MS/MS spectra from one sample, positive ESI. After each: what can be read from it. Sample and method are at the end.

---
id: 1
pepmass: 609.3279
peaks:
  180.102: 100
  303.169: 32  # C17H23N2O3+
  181.104: 12
  484.242: 12  # C26H34N3O6+ loss of C7H11NO
  182.081: 10  # C9H12NO3+
  124.075: 7  # C7H10NO+
  164.069: 6  # C9H10NO2+
  304.174: 6
  317.149: 5  # C17H21N2O4+
  287.138: 5  # C16H19N2O3+
Annotation: C33H45N4O7+; most likely C33H44N4O7 as [M+H]+. No structure assigned. Likely class: Tetrapyrroles and derivatives. Retention 6.0 min.
Structure candidates for C33H44N4O7 [M+H]+, most likely first: CCC1=C(C)C(Cc2[nH]c(Cc3[nH]c(CC4NC(=O)C(C)=C4CCO)c(C)c3CCC(=O)O)c(CCC(=O)O)c2C)NC1=O 30%; CC=C1C(=O)NC(Cc2[nH]c(Cc3[nH]c(=CC4NC(=O)C(C)C4CC)c(=CO)c3CCC(=O)O)c(CCC(=O)O)c2C)C1C 4%; CCC1C(=O)NC(Cc2[nH]c(Cc3[nH]c(C=C4NC(=O)C(C)C4CC)c(C)c3CCC(=O)O)c(CCC(=O)O)c2C)C1=CO 4%; not listed 62%

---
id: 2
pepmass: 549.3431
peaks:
  300.182: 100  # C18H24N2O2+•
  299.175: 58  # C18H23N2O2+
  549.343: 33  # C32H45N4O4+ (precursor)
  301.188: 27
  424.258: 22  # C25H34N3O3+ loss of C7H11NO
  425.266: 22
  426.271: 15
Annotation: C32H45N4O4+; most likely C32H44N4O4 as [M+H]+. No structure assigned. Likely class: Tetrapyrroles and derivatives. A better scan would help confirm this. Retention 6.0 min.

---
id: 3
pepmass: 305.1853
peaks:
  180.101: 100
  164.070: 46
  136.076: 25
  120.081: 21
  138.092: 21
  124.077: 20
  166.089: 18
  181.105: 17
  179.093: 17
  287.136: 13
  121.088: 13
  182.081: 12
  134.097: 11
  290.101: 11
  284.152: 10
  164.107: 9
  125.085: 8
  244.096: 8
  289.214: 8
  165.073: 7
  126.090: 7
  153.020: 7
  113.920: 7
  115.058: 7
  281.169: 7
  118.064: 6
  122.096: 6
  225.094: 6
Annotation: By mass alone: 122.096 C8H12N+, 120.081 C8H10N+, 118.064 C8H8N+. Commonly read as 120.081 (phenylalanine immonium), though other structures fit. Tentative formulas, best first: C17H25N2O3+, score 0.27. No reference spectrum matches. Retention 6.0 min.

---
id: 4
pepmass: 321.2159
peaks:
  196.133: 100  # C11H18NO2+ loss of C7H11NO
  136.112: 97  # C9H14N+ loss of C9H15NO3
  178.120: 27
  168.103: 12
  150.094: 12
  195.118: 12
  194.115: 11
  197.133: 10  # C15H17+ loss of C3H12N2O3
  235.147: 9
  261.191: 9
  133.100: 9  # C10H13+ loss of C8H16N2O3
  136.946: 8
  134.093: 8
  95.084: 8
  238.071: 8
  142.078: 8
  176.107: 7  # C11H14NO+ loss of C7H15NO2
  179.101: 7
  136.012: 7
  177.131: 7
  123.055: 7  # C6H7N2O+ loss of C12H22O2
  254.142: 7
  279.141: 7
  149.129: 7
  122.092: 7
  141.042: 7
  278.046: 7
  144.013: 6
Annotation: Tentative composition C18H29N2O3+. Retention 6.1 min.

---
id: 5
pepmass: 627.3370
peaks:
  377.167: 100  # C14H25N4O8+
  180.102: 80
  502.252: 68  # C26H36N3O7+ loss of C7H11NO
  291.169: 39  # C16H23N2O3+
  168.101: 32  # C9H14NO2+
  484.237: 32
  466.233: 24
  363.150: 24  # C13H23N4O8+
  486.258: 23  # C26H36N3O6+ loss of C7H11NO2
  361.175: 22  # C19H25N2O5+
  624.020: 22
  287.133: 22
  468.254: 21
  303.169: 21  # C17H23N2O3+
  383.146: 19
  138.086: 19  # C3H12N3O3+
  343.164: 18  # C19H23N2O4+
  345.178: 17  # C16H27NO7+•
  378.171: 17
  468.221: 17  # C21H32N4O8+•
  297.104: 17
  331.160: 16  # C13H23N4O6+
  301.153: 16  # C17H21N2O3+
  503.262: 16  # C28H39O8+ loss of C5H8N4
  356.204: 16  # C16H28N4O5+•
  162.112: 16  # C7H16NO3+
  333.059: 16
  468.174: 15  # C24H26N3O7+ loss of C9H21NO
Annotation: Tentative composition C33H47N4O8+. The call may need more than this one scan. Retention 6.2 min.

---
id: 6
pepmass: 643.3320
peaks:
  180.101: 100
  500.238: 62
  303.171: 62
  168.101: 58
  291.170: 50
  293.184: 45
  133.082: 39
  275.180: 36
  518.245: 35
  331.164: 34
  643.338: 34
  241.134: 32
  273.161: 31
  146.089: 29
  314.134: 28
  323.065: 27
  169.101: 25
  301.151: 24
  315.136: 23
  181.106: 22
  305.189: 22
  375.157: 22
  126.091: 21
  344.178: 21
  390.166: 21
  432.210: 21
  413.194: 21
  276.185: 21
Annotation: By mass alone: 126.091 C7H12NO+. No confident formula. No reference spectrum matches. Retention 6.2 min.

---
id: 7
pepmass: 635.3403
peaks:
  331.162: 100  # C16H24N2NaO4+
  180.100: 48
  202.084: 24  # C10H13NNaO2+
  327.165: 23  # C14H23N4O5+
  206.079: 16
  168.100: 16  # C9H14NO2+
  405.225: 15
  332.166: 14
  203.090: 13
  289.157: 13  # C19H19N3+•
  347.155: 12
  333.186: 12
  635.342: 9  # C33H48N4NaO7+ (precursor)
  303.162: 9  # C10H24N4NaO5+
  328.170: 9
  343.155: 8
  329.147: 8  # C16H22N2NaO4+
  365.135: 8  # C20H22NaO5+
  344.172: 8  # C20H23N3NaO+
  405.185: 7
  293.183: 7  # C14H26N2NaO3+
  299.137: 7  # C17H19N2O3+
  404.161: 7
  301.113: 7  # C11H17N4O6+
  191.070: 7  # C11H11O3+
  148.071: 6  # C4H10N3O3+
  301.153: 6  # C17H21N2O3+
  269.163: 6
Annotation: Tentative composition C33H48N4NaO7+. A better scan would help confirm this. Retention 6.3 min.

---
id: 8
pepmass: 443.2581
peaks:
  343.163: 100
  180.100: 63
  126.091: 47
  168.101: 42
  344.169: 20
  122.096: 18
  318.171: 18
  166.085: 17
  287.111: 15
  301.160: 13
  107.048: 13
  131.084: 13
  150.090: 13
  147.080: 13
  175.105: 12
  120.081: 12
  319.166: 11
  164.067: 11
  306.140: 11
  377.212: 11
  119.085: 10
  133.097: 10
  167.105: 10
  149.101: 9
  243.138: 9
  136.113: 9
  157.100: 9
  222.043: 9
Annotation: By mass alone: 133.097 C5H13N2O2+, 126.091 C7H12NO+, 122.096 C8H12N+, 119.085 C9H11+. No confident formula. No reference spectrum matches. Retention 6.3 min.

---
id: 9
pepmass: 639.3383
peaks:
  180.102: 100
  347.160: 36  # C18H23N2O5+
  181.105: 14
  348.162: 8
  168.065: 7  # C8H10NO3+
  470.264: 7  # C26H36N3O5+ loss of C8H11NO3
Annotation: C34H47N4O8+; most likely C34H46N4O8 as [M+H]+. No structure assigned. Likely class: Tetrapyrroles and derivatives. Retention 6.3 min.

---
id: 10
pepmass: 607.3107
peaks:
  166.085: 100  # C9H12NO2+
  180.101: 89
  273.157: 30
  287.137: 29  # C16H19N2O3+
  305.149: 25  # C16H21N2O4+
  315.050: 22
  291.171: 20
  148.075: 17  # C9H10NO+
  168.102: 15  # C9H14NO2+
  133.085: 15
  167.088: 14
  303.171: 14  # C20H21N3+•
  177.110: 14
  150.089: 14
  293.184: 14  # C16H25N2O3+
  306.150: 14
  245.127: 12  # C14H17N2O2+
  301.155: 10  # C17H21N2O3+
  480.131: 10
  288.143: 9
  275.174: 9  # C16H23N2O2+
  292.171: 9
  126.091: 8  # C7H12NO+
  482.266: 8
  136.114: 7
  464.214: 7
  259.169: 7  # C17H23O2+
  595.342: 7
Annotation: C33H43N4O7+; most likely C33H42N4O7 as [M+H]+. No structure assigned. Likely class: Tetrapyrroles and derivatives. Retention 6.3 min.

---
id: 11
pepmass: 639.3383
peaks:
  180.102: 100
  347.160: 39  # C18H23N2O5+
  181.105: 12
  470.264: 9
  348.161: 9
  305.185: 6  # C17H25N2O3+
  168.066: 6
Annotation: C34H47N4O8+; most likely C34H46N4O8 as [M+H]+. No structure assigned. Likely class: Tetrapyrroles and derivatives. Retention 6.4 min.

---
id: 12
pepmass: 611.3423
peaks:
  168.101: 100  # C9H14NO2+
  180.101: 78
  293.185: 73  # C16H25N2O3+
  275.174: 49  # C16H23N2O2+
  150.091: 33  # C9H12NO+
  169.104: 13
  294.189: 13
  276.178: 11
  166.087: 10
  305.150: 8
  233.163: 8  # C14H21N2O+
  181.105: 7
  108.081: 7  # C7H10N+
  305.183: 7
  148.076: 6
  126.092: 5
  291.168: 4
Annotation: Tentative composition C33H47N4O7+. Likely class: Tetrapyrroles and derivatives. Retention 6.4 min.

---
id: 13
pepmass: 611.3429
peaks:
  168.101: 100  # C9H14NO2+
  293.186: 81  # C16H25N2O3+
  180.101: 56
  275.175: 45  # C16H23N2O2+
  150.091: 36  # C9H12NO+
  166.086: 15  # C9H12NO2+
  294.188: 14
  108.081: 9  # C7H10N+
  169.104: 9
  233.164: 9  # C14H21N2O+
  276.177: 7
  126.090: 5  # C7H12NO+
  181.104: 5
  151.094: 5
Annotation: Tentative composition C33H47N4O7+. Likely class: Tetrapyrroles and derivatives. Retention 6.4 min.

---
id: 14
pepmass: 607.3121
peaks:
  168.101: 100  # C9H14NO2+
  293.186: 91  # C16H25N2O3+
  275.174: 62  # C16H23N2O2+
  150.091: 49  # C9H12NO+
  166.086: 46  # C9H12NO2+
  180.102: 28
  108.080: 20  # C7H10N+
  148.075: 18  # C9H10NO+
  273.158: 12  # C16H21N2O2+
  233.166: 12
  291.170: 11  # C16H23N2O3+
  301.154: 8  # C17H21N2O3+
  303.171: 6
  315.053: 6
  126.091: 5  # C7H12NO+
Annotation: C33H43N4O7+; most likely C33H42N4O7 as [M+H]+. No structure assigned. Retention 6.4 min.

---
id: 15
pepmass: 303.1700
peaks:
  243.148: 100  # C15H19N2O+ loss of C2H4O2
  303.169: 24  # C17H23N2O3+ (precursor)
  244.152: 21
  215.117: 20  # C13H15N2O+ loss of C4H8O2
  166.086: 17  # C9H12NO2+ loss of C8H11NO
  228.123: 15
  230.140: 14  # C14H18N2O+•
  214.109: 12  # C13H14N2O+•
  123.043: 11  # C7H7O2+ loss of C10H16N2O
  148.075: 10  # C9H10NO+ loss of C8H13NO2
  150.090: 10  # C9H12NO+ loss of C8H11NO2
  215.151: 9
  229.132: 8  # C14H17N2O+ loss of C3H6O2
  124.074: 8  # C7H10NO+ loss of C10H13NO2
  112.075: 8  # C6H10NO+ loss of C11H13NO2
  227.119: 6
  226.122: 6  # C15H16NO+ loss of C2H7NO2
  180.102: 6
  174.091: 6  # C11H12NO+ loss of C6H11NO2
  179.129: 5
  164.107: 5
  274.131: 5
  213.104: 5
  198.126: 4
  273.124: 4
  138.091: 4  # C8H12NO+ loss of C9H11NO2
  202.121: 4
Annotation: Tentatively CCC1=C(C)C(=O)NC1=Cc1[nH]c(C)c(CCC(=O)O)c1C or a related isomer (C17H22N2O3, [M+H]+). Likely class: Tetrapyrroles and derivatives. Retention 6.4 min.
Structure candidates for C17H22N2O3 [M+H]+, most likely first: CCC1=C(C)C(=O)NC1=Cc1[nH]c(C)c(CCC(=O)O)c1C 20%; CCC1=C(CC)C(=Cc2[nH]cc(CCC(=O)O)c2C)NC1=O 4%; CCC1=C(C)C(=O)NC1=Cc1cc(C)c(CCCC(=O)O)[nH]1 3%; not listed 73%

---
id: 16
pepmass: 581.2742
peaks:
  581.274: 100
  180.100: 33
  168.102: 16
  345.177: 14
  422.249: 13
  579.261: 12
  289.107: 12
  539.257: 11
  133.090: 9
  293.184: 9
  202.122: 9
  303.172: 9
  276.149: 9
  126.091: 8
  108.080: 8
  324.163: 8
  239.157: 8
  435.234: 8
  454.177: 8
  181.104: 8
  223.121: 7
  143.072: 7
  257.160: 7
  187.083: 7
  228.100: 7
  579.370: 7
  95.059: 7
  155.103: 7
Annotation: By mass alone: 126.091 C7H12NO+, 108.080 C7H10N+. No confident formula. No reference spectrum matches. Retention 6.4 min.

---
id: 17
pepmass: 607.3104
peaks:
  168.101: 100  # C9H14NO2+
  180.101: 80
  301.153: 78  # C17H21N2O3+
  293.185: 68  # C16H25N2O3+
  305.148: 48  # C16H21N2O4+
  275.175: 41  # C16H23N2O2+
  287.138: 39  # C16H19N2O3+
  150.091: 29  # C9H12NO+
  166.085: 23  # C9H12NO2+
  302.156: 16
  181.104: 11
  148.076: 10  # C9H10NO+
  315.050: 9
  233.163: 8  # C14H21N2O+
  126.091: 7  # C7H12NO+
  288.139: 7
  306.150: 7
  108.082: 7
  305.185: 6  # C17H25N2O3+
  303.170: 6  # C17H23N2O3+
  319.163: 6  # C17H23N2O4+
  291.164: 5
  480.125: 4
Annotation: C33H43N4O7+; most likely C33H42N4O7 as [M+H]+. No structure assigned. Retention 6.5 min.

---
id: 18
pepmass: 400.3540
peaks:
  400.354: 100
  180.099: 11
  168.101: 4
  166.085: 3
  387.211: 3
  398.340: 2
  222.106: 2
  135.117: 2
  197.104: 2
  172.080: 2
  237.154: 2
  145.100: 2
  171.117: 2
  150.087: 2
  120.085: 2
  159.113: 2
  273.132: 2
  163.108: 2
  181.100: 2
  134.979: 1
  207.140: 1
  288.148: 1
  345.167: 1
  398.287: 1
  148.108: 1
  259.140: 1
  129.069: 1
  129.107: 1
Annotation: By mass alone: 163.108 C6H15N2O3+, 148.108 C5H14N3O2+, 145.100 C11H13+, 135.117 C10H15+, 129.069 C10H9+. No confident formula. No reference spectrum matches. Retention 6.6 min.

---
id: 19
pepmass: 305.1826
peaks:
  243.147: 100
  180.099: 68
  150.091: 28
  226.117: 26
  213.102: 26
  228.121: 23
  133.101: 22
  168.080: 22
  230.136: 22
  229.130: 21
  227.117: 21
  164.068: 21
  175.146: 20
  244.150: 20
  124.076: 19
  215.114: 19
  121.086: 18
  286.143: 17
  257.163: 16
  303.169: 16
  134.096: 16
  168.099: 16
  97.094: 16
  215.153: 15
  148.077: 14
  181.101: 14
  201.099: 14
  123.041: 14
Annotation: By mass alone: 150.091 C9H12NO+, 134.096 C9H12N+, 133.101 C10H13+. No confident formula. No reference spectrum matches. Retention 6.6 min.

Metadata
Listed for the study as a whole: Homo sapiens, Rattus norvegicus
MS platform: maXis
Preparation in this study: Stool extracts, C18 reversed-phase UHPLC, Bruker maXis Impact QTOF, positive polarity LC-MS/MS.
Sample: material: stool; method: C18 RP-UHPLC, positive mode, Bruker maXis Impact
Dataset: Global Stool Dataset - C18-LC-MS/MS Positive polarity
